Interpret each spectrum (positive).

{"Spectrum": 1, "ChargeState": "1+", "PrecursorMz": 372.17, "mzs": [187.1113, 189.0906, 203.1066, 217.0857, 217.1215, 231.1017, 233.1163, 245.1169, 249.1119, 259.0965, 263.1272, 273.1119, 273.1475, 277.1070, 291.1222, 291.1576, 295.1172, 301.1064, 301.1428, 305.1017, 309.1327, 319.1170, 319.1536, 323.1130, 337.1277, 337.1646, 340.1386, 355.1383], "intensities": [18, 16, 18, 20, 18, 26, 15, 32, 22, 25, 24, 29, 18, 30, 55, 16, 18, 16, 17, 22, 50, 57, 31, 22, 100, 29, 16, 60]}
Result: Likely calcium adduct ion: CaC16H30NO6+. Retention time: 267 s.

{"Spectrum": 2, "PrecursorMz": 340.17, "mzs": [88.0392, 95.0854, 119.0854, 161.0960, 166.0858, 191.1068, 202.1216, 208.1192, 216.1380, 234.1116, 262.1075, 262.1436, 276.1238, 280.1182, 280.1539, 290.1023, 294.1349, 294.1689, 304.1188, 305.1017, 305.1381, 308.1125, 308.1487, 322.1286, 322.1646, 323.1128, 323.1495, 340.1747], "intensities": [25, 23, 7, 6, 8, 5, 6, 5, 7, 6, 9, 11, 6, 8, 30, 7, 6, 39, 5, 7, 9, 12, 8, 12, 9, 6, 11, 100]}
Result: Likely calcium adduct ion: CaC12H32N2O4S+. Retention time: 266 s.

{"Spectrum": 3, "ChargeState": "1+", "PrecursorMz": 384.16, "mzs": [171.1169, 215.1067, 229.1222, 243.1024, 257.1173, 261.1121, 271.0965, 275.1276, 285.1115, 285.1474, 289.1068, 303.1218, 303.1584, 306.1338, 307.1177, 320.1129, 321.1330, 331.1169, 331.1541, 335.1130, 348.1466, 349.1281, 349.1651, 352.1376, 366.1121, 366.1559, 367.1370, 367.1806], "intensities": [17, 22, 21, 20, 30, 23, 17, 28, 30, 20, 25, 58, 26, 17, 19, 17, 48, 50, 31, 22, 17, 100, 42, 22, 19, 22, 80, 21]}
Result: Likely metal adduct ion. Retention time: 267 s.
